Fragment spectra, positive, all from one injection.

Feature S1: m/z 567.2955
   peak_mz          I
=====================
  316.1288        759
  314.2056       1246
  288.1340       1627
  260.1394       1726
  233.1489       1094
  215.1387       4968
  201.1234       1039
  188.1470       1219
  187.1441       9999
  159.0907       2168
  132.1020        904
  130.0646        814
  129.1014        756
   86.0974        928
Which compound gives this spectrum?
Ion formula probably C26H43N6O6S+. Estimated probability 0.53. Observed at 229 s.
Peak assignments: m/z 260.1394 C14H18N3O2+ | m/z 233.1489 C10H21N2O4+ | m/z 215.1387 C10H19N2O3+ | m/z 201.1234 C9H17N2O3+ | m/z 187.1441 C9H19N2O2+ | m/z 159.0907 C10H11N2+ | m/z 132.1020 C6H14NO2+ | m/z 130.0646 C9H8N+

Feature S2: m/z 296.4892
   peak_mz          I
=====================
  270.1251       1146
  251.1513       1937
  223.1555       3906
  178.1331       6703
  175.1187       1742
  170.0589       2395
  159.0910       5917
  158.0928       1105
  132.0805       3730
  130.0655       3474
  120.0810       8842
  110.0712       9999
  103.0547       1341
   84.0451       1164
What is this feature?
No confident formula. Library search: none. Observed at 230 s.

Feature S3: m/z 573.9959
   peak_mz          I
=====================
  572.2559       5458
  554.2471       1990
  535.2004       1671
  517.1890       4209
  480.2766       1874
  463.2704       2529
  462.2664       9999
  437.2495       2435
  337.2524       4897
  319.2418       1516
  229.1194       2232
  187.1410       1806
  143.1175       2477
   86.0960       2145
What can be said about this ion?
By mass alone: 143.1175 C7H15N2O+, 86.0960 C5H12N+. Possible markers: 86.0960 (leucine or isoleucine immonium). No confident formula. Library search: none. Observed at 262 s.

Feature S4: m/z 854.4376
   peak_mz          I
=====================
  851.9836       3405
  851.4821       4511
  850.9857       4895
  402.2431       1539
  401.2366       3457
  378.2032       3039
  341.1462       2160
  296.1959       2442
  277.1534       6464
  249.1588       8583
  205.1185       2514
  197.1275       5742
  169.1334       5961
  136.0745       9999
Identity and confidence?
By mass alone: 169.1334 C9H17N2O+. No confident formula. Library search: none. Observed at 279 s.

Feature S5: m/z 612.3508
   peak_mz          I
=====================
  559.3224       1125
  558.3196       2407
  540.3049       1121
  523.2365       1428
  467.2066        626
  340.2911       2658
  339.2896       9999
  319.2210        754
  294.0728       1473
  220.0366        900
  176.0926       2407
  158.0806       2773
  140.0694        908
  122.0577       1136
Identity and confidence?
Ion formula probably C28H55NO11P+. Estimated probability 0.71. Observed at 393 s.
Peak assignments: m/z 558.3196 C28H49NO8P+ (loss of 3 H2O) | m/z 339.2896 C21H39O3+ | m/z 294.0728 C10H17NO7P+ | m/z 220.0366 C7H11NO5P+ | m/z 158.0806 C7H12NO3+

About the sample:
Species: Mus musculus
Mass spectrometer: impact
Method: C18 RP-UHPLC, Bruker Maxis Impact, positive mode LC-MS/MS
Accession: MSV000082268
